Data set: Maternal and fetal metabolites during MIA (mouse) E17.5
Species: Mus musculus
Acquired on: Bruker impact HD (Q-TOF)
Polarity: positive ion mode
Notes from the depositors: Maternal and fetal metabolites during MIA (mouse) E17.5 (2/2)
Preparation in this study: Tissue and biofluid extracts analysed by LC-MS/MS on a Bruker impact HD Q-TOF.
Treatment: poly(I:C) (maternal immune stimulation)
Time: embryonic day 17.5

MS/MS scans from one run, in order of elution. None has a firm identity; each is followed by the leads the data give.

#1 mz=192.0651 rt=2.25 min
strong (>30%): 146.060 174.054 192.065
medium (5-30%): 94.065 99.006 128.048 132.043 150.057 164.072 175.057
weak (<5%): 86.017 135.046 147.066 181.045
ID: C10H10NO3+; most likely C10H9NO3 as [M+H]+. No structure assigned. Confidence 0.84.

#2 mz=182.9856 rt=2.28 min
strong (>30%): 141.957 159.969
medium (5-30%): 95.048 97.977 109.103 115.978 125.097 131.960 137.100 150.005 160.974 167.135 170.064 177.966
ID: Likely inorganic or metal-containing ion. A better scan would help confirm this. Confidence 0.76.

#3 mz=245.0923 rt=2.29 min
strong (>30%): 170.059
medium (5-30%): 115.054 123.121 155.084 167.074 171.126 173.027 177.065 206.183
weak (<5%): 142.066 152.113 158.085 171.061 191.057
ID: C13H13N2O3+; most likely C13H12N2O3 as [M+H]+. No structure assigned. Confidence 0.74.
Possible structures for C13H12N2O3 [M+H]+ (probability): Indolyl-3-acryloylglycine, O=C(O)CNC(=O)C=Cc1c[nH]c2ccccc12: 0.21; other: 0.79

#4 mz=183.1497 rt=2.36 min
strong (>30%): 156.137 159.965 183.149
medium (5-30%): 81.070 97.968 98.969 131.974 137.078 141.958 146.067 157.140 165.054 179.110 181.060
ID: The ion is C10H19N2O+. A better scan would help confirm this.

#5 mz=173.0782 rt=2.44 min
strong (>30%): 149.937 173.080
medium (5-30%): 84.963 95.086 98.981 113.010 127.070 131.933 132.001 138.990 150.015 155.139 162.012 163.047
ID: Best ion formula, uncertain: C6H14NaO4+. The call may need more than this one scan. Much of the strong signal is not assigned to this ion.

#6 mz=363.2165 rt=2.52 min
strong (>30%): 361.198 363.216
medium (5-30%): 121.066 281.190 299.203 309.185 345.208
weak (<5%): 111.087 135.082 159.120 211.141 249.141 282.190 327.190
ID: C21H31O5+; most likely C21H30O5 as [M+H]+. No structure assigned.

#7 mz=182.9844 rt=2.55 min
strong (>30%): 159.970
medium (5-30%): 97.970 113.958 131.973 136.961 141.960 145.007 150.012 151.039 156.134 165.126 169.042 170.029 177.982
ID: Likely inorganic or metal-containing ion. A better scan would help confirm this. Confidence 0.78.

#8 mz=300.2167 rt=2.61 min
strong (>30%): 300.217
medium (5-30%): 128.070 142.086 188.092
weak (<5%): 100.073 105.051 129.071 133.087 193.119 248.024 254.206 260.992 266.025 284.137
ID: Best ion formula, uncertain: C16H30NO4+. A better scan would help confirm this. Confidence 0.69.

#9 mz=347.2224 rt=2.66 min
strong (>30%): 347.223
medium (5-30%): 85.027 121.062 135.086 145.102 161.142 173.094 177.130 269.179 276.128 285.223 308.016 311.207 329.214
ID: The ion is C21H31O4+.

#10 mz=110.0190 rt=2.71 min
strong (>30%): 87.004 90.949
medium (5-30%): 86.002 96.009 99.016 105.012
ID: Likely magnesium adduct ion: MgC2H7O2Na+. A better scan would help confirm this. Confidence 0.79.

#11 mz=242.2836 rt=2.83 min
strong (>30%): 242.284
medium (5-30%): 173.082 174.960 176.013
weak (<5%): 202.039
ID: Best ion formula, uncertain: C16H36N+.

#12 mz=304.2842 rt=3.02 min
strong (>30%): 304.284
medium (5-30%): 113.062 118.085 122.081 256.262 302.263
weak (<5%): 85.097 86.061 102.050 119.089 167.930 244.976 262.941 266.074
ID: Best ion formula, uncertain: C17H38NO3+. A better scan would help confirm this.

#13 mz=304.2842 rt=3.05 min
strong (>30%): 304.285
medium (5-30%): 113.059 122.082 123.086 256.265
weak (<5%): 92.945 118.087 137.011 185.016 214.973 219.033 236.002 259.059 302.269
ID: Best ion formula, uncertain: C17H38NO3+.

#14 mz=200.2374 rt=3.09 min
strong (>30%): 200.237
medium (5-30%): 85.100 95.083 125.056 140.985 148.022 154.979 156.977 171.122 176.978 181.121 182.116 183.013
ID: Best ion formula, uncertain: C13H30N+.

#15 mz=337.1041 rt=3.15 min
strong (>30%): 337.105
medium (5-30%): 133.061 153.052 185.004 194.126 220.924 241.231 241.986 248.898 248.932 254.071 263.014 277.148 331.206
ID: The ion is C18H18NaO5+. This ion alone may not settle the call.

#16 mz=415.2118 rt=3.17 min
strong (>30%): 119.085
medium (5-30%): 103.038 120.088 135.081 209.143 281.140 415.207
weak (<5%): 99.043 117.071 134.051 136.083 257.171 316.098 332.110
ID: C24H31O6+; most likely C24H30O6 as [M+H]+. No structure assigned. Confidence 0.77.

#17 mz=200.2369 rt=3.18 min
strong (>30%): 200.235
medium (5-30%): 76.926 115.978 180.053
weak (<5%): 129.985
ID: The ion is C13H30N+.

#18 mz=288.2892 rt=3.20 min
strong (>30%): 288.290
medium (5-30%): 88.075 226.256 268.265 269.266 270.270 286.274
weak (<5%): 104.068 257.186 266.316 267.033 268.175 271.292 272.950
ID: Best ion formula, uncertain: C17H38NO2+.

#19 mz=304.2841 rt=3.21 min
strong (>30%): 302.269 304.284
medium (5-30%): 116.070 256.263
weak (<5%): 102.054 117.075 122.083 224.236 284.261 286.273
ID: Best ion formula, uncertain: C17H38NO3+.

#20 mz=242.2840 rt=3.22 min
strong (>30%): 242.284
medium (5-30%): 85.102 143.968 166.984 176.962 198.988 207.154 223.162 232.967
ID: The ion is C16H36N+.

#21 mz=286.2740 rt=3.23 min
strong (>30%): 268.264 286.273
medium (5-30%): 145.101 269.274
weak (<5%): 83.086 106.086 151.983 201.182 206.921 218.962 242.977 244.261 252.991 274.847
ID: C17H36NO2+; most likely C17H35NO2 as [M+H]+. No structure assigned. Confidence 0.83.

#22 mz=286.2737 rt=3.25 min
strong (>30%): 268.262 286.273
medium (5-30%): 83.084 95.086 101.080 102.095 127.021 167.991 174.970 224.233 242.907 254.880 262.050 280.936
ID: C17H36NO2+; most likely C17H35NO2 as [M+H]+. No structure assigned.

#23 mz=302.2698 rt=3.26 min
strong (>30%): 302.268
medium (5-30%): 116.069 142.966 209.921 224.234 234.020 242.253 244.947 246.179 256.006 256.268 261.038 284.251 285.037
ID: Best ion formula, uncertain: C17H36NO3+. A better scan would help confirm this.

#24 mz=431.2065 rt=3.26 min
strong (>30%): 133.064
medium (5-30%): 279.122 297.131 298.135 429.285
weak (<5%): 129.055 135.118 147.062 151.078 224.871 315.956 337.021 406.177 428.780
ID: Best ion formula, uncertain: C24H31O7+. Confidence 0.67.

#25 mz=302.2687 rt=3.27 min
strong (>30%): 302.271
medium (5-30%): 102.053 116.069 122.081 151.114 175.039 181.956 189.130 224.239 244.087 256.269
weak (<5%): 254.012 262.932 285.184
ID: Best ion formula, uncertain: C17H36NO3+.

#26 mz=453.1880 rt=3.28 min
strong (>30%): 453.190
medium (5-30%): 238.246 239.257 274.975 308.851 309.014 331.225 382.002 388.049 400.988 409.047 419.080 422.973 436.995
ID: Best ion formula, uncertain: C24H30NaO7+. This ion alone may not settle the call.

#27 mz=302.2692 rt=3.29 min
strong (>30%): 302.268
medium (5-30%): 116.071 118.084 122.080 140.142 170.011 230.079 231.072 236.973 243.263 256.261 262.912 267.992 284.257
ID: Best ion formula, uncertain: C17H36NO3+.

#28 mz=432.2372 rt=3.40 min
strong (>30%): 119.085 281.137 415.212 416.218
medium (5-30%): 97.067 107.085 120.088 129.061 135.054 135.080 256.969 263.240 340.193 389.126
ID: Best ion formula, uncertain: C24H34NO6+. Confidence 0.58.

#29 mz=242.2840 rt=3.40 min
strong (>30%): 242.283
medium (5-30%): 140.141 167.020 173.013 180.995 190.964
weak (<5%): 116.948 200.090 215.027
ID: Best ion formula, uncertain: C16H36N+.
